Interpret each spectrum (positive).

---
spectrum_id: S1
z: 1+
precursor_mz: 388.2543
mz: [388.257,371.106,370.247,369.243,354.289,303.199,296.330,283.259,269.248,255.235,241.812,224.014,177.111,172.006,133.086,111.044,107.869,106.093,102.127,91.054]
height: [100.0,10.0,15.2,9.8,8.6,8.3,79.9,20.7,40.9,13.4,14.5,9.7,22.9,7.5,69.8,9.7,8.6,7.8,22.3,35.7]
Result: Tentative composition C16H38NO9+. A better scan would help confirm this. Retention time: 39 s.

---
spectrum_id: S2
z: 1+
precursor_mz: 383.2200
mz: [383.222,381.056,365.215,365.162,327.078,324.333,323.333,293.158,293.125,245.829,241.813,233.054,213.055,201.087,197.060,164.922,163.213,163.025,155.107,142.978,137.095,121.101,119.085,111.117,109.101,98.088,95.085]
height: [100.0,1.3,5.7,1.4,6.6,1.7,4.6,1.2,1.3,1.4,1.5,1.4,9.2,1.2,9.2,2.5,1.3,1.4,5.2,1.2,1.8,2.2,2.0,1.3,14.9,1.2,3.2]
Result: Tentative composition C24H31O4+. Retention time: 40 s.
Peak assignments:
  m/z 95.085 C7H11+
  m/z 109.101 C8H13+
  m/z 111.117 C8H15+
  m/z 119.085 C9H11+
  m/z 121.101 C9H13+
  m/z 137.095 C9H13O+
  m/z 155.107 C9H15O2+
  m/z 197.060 C13H9O2+ loss of C11H22O2
  m/z 213.055 C13H9O3+ loss of C11H22O
  m/z 383.222 precursor

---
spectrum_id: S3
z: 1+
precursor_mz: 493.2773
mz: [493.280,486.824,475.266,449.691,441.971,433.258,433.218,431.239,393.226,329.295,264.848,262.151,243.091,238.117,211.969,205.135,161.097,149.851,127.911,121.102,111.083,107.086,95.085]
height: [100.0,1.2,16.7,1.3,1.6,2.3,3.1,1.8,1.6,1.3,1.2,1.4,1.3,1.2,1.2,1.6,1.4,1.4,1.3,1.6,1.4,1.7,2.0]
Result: Tentative composition C25H42NaO8+. Retention time: 36 s.
Peak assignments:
  m/z 95.085 C7H11+
  m/z 107.086 C8H11+
  m/z 121.102 C9H13+
  m/z 431.239 C23H36NaO6+ loss of C2H6O2
  m/z 433.218 C22H34NaO7+ loss of C3H8O
  m/z 475.266 C25H40NaO7+ loss of H2O
  m/z 493.280 precursor

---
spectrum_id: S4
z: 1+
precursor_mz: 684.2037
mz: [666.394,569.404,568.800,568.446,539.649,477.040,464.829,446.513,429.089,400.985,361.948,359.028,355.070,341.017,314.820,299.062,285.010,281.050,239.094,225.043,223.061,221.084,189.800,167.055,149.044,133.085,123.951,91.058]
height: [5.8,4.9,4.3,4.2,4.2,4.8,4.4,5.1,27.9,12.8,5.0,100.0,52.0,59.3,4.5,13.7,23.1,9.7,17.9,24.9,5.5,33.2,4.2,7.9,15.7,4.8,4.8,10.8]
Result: Reads as siloxane background ion. Retention time: 30 s.

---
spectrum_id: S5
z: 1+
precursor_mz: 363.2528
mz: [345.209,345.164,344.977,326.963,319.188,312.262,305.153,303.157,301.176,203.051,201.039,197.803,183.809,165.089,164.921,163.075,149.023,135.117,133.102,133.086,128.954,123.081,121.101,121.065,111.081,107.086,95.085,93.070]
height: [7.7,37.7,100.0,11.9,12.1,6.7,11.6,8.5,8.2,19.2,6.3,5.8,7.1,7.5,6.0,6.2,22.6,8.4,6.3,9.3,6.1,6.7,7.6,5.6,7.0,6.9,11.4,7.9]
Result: Tentative composition C22H35O4+. Retention time: 25 s.

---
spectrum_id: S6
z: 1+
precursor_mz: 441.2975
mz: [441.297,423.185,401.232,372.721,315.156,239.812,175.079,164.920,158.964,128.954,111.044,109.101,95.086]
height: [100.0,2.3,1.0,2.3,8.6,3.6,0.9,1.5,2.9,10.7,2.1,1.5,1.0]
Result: Tentative composition C26H42NaO4+. A better scan would help confirm this. Retention time: 17 s.

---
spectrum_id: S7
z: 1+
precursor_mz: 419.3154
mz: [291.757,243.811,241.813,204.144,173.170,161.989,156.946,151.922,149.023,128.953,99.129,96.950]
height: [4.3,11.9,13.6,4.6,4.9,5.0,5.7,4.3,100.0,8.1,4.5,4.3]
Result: C26H43O4+; most likely C26H42O4 as [M+H]+. No structure assigned. Retention time: 20 s.
Peak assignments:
  m/z 149.023 C8H5O3+
Structure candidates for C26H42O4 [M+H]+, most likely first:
  0.09 Diisononyl phthalate, CC(C)CCCCCCOC(=O)c1ccccc1C(=O)OCCCCCCC(C)C
  0.05 Octyl decyl phthalate, CCCCCCCCCCOC(=O)c1ccccc1C(=O)OCCCCCCCC
  0.03 Dinonyl phthalate, CCCCCCCCCOC(=O)c1ccccc1C(=O)OCCCCCCCCC
  0.83 other

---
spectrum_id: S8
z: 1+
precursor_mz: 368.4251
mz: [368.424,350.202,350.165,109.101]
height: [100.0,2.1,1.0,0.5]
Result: Tentative composition C25H54N+. Retention time: 27 s.

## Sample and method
Organism or sample type: Homo sapiens
Mass spectrometer: LTQ Orbitrap Velos
Preparation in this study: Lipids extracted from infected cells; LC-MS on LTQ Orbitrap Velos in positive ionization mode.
Sample metadata: dose: MOI 5; method: lipidomics, positive ionization, LTQ Orbitrap Velos; material: cells; strain: 2B4; time: 48 h post-infection; treatment: icSARS-CoV delta ORF6 mutant infection
Project: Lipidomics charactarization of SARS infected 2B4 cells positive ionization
Keywords: proteomics
